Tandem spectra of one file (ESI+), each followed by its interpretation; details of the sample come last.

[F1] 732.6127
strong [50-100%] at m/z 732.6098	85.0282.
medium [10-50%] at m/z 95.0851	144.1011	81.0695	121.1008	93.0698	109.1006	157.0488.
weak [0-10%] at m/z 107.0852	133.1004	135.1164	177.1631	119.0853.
Fragments with one fitting formula: 135.1164 C10H15+, 121.1008 C9H13+, 119.0853 C9H11+, 107.0852 C8H11+, 95.0851 C7H11+, 93.0698 C7H9+, 85.0282 C4H5O2+, 81.0695 C6H9+. No formula scored well. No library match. Retention time: 1366 s.

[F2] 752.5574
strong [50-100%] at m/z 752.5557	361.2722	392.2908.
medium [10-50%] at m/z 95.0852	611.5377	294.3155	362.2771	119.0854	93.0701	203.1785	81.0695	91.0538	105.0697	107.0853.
Composition C43H79NO7P+; not identified further. Likely class: Glycerophospholipids. Retention time: 1398 s.
Assigned peaks: 752.5557: C43H79NO7P+ (precursor) | 611.5377: C41H71O3+ (loss of C2H8NO4P) | 392.2908: C24H40O4+• | 294.3155: C20H40N+ | 203.1785: C15H23+ | 119.0854: C9H11+ | 107.0853: C8H11+ | 105.0697: C8H9+ | 95.0852: C7H11+ | 93.0701: C7H9+ | 91.0538: C7H7+ | 81.0695: C6H9+

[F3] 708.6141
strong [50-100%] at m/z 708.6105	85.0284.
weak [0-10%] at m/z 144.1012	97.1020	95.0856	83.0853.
Fragments with one fitting formula: 95.0856 C7H11+, 85.0284 C4H5O2+. Candidate ion formulas, none certain: C43H82NO6+ (71% of fragment height). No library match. Retention time: 1401 s.

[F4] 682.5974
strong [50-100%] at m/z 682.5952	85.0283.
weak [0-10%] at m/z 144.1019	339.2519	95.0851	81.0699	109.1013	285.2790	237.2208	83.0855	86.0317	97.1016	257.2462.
Candidate ion formulas, none certain: C41H80NO6+ (85% of fragment height). Under C41H80NO6+: fragment formulas: 339.2519 C20H35O4+, 95.0851 C7H11+, 85.0283 C4H5O2+. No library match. Retention time: 1376 s.

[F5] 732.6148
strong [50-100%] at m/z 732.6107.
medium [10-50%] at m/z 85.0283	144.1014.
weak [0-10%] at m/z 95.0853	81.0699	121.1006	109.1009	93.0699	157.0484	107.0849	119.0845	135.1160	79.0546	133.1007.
Fragments with one fitting formula: 144.1014 C7H14NO2+, 133.1007 C10H13+, 121.1006 C9H13+, 109.1009 C8H13+, 95.0853 C7H11+, 93.0699 C7H9+, 85.0283 C4H5O2+, 81.0699 C6H9+, 79.0546 C6H7+. No formula scored well. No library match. Retention time: 1386 s.

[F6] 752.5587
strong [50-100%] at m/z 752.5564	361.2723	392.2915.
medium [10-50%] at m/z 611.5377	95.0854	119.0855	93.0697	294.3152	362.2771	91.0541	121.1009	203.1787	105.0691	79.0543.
Composition C43H79NO7P+; not identified further. Likely class: Glycerophospholipids. Retention time: 1401 s.
Assigned peaks: 752.5564: C43H79NO7P+ (precursor) | 611.5377: C41H71O3+ (loss of C2H8NO4P) | 392.2915: C20H43NO4P+ | 294.3152: C20H40N+ | 203.1787: C15H23+ | 121.1009: C9H13+ | 119.0855: C9H11+ | 105.0691: C8H9+ | 95.0854: C7H11+ | 93.0697: C7H9+ | 91.0541: C7H7+ | 79.0543: C6H7+

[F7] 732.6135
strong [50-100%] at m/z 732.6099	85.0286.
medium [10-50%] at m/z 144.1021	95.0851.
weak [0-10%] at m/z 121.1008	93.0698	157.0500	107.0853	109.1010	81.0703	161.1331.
Candidate ion formulas, none certain: C45H82NO6+ (93% of fragment height). Under C45H82NO6+: assigned ions: 161.1331 C12H17+, 157.0500 C7H9O4+, 121.1008 C9H13+, 109.1010 C8H13+, 107.0853 C8H11+, 95.0851 C7H11+, 93.0698 C7H9+, 85.0286 C4H5O2+, 81.0703 C6H9+. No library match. Retention time: 1398 s.

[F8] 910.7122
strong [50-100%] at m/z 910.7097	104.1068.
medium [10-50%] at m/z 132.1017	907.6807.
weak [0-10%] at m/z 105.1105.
Ion formula probably C56H96NO8+. Retention time: 1383 s.
Assigned peaks: 910.7097: C56H96NO8+ (precursor) | 132.1017: C6H14NO2+ | 104.1068: C5H14NO+

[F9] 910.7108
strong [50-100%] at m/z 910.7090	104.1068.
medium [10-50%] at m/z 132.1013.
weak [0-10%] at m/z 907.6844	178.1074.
Ion formula probably C56H96NO8+. Retention time: 1374 s.
Assigned peaks: 910.7090: C56H96NO8+ (precursor) | 178.1074: C7H16NO4+ | 132.1013: C6H14NO2+ | 104.1068: C5H14NO+

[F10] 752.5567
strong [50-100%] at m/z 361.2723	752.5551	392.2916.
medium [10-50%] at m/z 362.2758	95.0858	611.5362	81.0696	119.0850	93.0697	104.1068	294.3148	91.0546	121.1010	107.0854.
Composition C43H79NO7P+; not identified further. Likely class: Glycerophospholipids. Retention time: 1382 s.
Assigned peaks: 752.5551: C43H79NO7P+ (precursor) | 392.2916: C20H43NO4P+ | 294.3148: C20H40N+ | 121.1010: C9H13+ | 119.0850: C9H11+ | 107.0854: C8H11+ | 104.1068: C5H14NO+ | 95.0858: C7H11+ | 93.0697: C7H9+ | 91.0546: C7H7+ | 81.0696: C6H9+

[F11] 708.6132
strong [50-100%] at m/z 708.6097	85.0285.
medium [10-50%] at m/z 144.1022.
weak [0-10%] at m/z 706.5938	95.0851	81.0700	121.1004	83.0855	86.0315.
Candidate ion formulas, none certain: C43H82NO6+ (74% of fragment height). Under C43H82NO6+: main product ions: 121.1004 C9H13+, 95.0851 C7H11+, 85.0285 C4H5O2+, 83.0855 C6H11+, 81.0700 C6H9+. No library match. Retention time: 1383 s.

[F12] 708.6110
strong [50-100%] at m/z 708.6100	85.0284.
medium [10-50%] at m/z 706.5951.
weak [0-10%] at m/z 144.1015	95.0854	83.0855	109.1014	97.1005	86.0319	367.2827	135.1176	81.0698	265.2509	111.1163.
Fragments with one fitting formula: 144.1015 C7H14NO2+, 109.1014 C8H13+, 95.0854 C7H11+, 85.0284 C4H5O2+, 83.0855 C6H11+. No formula scored well. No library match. Retention time: 1370 s.

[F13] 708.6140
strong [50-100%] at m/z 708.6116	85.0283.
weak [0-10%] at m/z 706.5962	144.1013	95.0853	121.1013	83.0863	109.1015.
Fragments with one fitting formula: 121.1013 C9H13+, 95.0853 C7H11+, 85.0283 C4H5O2+. Candidate ion formulas, none certain: C43H82NO6+ (80% of fragment height). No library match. Retention time: 1384 s.

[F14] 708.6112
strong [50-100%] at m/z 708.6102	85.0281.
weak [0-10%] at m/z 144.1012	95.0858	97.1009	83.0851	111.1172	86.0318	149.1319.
Candidate ion formulas, none certain: C43H82NO6+ (81% of fragment height). Under C43H82NO6+: peaks explained: 111.1172 C8H15+, 97.1009 C7H13+, 95.0858 C7H11+, 85.0281 C4H5O2+, 83.0851 C6H11+. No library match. Retention time: 1398 s.

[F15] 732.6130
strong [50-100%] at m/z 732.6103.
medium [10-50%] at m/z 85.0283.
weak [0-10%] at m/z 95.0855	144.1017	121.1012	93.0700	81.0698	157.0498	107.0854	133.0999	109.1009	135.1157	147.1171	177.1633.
Candidate ion formulas, none certain: C45H82NO6+ (90% of fragment height). Under C45H82NO6+: fragments: 177.1633 C13H21+, 157.0498 C7H9O4+, 147.1171 C11H15+, 121.1012 C9H13+, 109.1009 C8H13+, 107.0854 C8H11+, 95.0855 C7H11+, 93.0700 C7H9+, 85.0283 C4H5O2+, 81.0698 C6H9+. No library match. Retention time: 1384 s.

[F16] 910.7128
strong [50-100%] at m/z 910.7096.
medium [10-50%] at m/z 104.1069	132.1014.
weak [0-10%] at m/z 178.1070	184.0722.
Ion formula probably C56H96NO8+. Retention time: 1359 s.
Assigned peaks: 910.7096: C56H96NO8+ (precursor) | 178.1070: C7H16NO4+ | 132.1014: C6H14NO2+ | 104.1069: C5H14NO+

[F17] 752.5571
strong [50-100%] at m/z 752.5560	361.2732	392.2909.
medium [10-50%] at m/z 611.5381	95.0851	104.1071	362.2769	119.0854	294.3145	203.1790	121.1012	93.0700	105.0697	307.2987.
Likely the lipid PE O-38:5 (C43H78NO7P, [M+H]+). Retention time: 1384 s.
Assigned peaks: 752.5560: C43H79NO7P+ (precursor) | 611.5381: C41H71O3+ (loss of C2H8NO4P) | 392.2909: C24H40O4+• | 361.2732: C23H37O3+ | 307.2987: C21H39O+ | 294.3145: C20H40N+ | 203.1790: C15H23+ | 121.1012: C9H13+ | 119.0854: C9H11+ | 105.0697: C8H9+ | 104.1071: C5H14NO+ | 95.0851: C7H11+ | 93.0700: C7H9+

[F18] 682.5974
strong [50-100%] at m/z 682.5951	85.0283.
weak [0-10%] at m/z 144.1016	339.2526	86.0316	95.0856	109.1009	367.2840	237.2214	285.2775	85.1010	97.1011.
Candidate ion formulas, none certain: C41H80NO6+ (85% of fragment height). Under C41H80NO6+: fragments: 339.2526 C20H35O4+, 95.0856 C7H11+, 85.0283 C4H5O2+. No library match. Retention time: 1391 s.

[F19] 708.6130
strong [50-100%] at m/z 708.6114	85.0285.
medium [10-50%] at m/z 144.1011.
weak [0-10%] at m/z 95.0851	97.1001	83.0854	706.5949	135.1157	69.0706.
Fragments with one fitting formula: 95.0851 C7H11+, 85.0285 C4H5O2+, 83.0854 C6H11+. No formula scored well. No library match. Retention time: 1386 s.

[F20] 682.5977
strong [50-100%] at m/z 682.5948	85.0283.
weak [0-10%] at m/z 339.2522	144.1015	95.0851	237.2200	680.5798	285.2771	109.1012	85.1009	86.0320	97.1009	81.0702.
Candidate ion formulas, none certain: C41H80NO6+ (80% of fragment height). Under C41H80NO6+: main product ions: 339.2522 C20H35O4+, 109.1012 C8H13+, 95.0851 C7H11+, 85.0283 C4H5O2+. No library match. Retention time: 1363 s.

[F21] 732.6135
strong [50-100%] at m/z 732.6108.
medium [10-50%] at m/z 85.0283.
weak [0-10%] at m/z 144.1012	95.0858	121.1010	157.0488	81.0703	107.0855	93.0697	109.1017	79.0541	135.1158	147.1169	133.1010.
Candidate ion formulas, none certain: C45H82NO6+ (80% of fragment height). Under C45H82NO6+: assigned ions: 157.0488 C7H9O4+, 147.1169 C11H15+, 133.1010 C10H13+, 121.1010 C9H13+, 109.1017 C8H13+, 107.0855 C8H11+, 95.0858 C7H11+, 93.0697 C7H9+, 85.0283 C4H5O2+, 81.0703 C6H9+, 79.0541 C6H7+. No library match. Retention time: 1368 s.

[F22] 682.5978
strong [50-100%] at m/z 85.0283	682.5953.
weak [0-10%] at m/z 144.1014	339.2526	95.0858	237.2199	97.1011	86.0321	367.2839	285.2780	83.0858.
Candidate ion formulas, none certain: C41H80NO6+ (82% of fragment height). Under C41H80NO6+: assigned ions: 339.2526 C20H35O4+, 95.0858 C7H11+, 85.0283 C4H5O2+. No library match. Retention time: 1378 s.

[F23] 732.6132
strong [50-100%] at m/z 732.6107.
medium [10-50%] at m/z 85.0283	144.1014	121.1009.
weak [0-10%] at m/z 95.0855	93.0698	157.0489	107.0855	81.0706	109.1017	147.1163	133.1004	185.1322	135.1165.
Candidate ion formulas, none certain: C45H82NO6+ (80% of fragment height). Under C45H82NO6+: fragments: 185.1322 C14H17+, 157.0489 C7H9O4+, 147.1163 C11H15+, 135.1165 C10H15+, 133.1004 C10H13+, 121.1009 C9H13+, 109.1017 C8H13+, 107.0855 C8H11+, 95.0855 C7H11+, 93.0698 C7H9+, 85.0283 C4H5O2+, 81.0706 C6H9+. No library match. Retention time: 1383 s.

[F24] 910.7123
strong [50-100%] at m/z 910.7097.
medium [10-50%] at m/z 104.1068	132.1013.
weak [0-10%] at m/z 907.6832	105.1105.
Ion formula probably C56H96NO8+. Retention time: 1380 s.
Assigned peaks: 910.7097: C56H96NO8+ (precursor) | 132.1013: C6H14NO2+ | 104.1068: C5H14NO+

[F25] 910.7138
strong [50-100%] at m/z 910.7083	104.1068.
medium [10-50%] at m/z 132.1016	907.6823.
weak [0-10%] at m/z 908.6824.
Ion formula probably C56H96NO8+. Retention time: 1381 s.
Assigned peaks: 910.7083: C56H96NO8+ (precursor) | 132.1016: C6H14NO2+ | 104.1068: C5H14NO+

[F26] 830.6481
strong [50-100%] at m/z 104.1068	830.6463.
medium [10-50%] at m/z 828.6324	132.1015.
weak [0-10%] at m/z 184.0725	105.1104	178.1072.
Ion formula probably C50H88NO8+. Likely class: Glycerolipids. Retention time: 1401 s.
Assigned peaks: 830.6463: C50H88NO8+ (precursor) | 178.1072: C7H16NO4+ | 132.1015: C6H14NO2+ | 104.1068: C5H14NO+

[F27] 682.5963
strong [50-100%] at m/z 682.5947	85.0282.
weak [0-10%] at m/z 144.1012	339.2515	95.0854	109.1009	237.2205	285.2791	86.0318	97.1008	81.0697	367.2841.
Candidate ion formulas, none certain: C41H80NO6+ (69% of fragment height). Under C41H80NO6+: assigned ions: 95.0854 C7H11+, 85.0282 C4H5O2+. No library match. Retention time: 1394 s.

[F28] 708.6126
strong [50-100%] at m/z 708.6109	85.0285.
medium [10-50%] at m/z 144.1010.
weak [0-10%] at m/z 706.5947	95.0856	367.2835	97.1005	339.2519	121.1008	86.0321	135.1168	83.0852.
Ion formula probably C43H82NO6+. Retention time: 1368 s.
Assigned peaks: 708.6109: C43H82NO6+ (precursor) | 367.2835: C22H39O4+ | 95.0856: C7H11+ | 85.0285: C4H5O2+

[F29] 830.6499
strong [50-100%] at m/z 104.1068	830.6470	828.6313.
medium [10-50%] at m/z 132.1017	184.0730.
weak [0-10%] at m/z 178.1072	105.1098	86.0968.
Ion formula probably C50H88NO8+. Likely class: Glycerolipids. Retention time: 1400 s.
Assigned peaks: 830.6470: C50H88NO8+ (precursor) | 178.1072: C7H16NO4+ | 132.1017: C6H14NO2+ | 104.1068: C5H14NO+

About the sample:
Organism or sample type: Orbicella faveolata
MS platform: impact II
Preparation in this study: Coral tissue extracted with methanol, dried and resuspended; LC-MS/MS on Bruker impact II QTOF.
Setting: ECA
Time: Winter
Material: coral tissue extract
Health: healthy (SCTLD absent)
Title: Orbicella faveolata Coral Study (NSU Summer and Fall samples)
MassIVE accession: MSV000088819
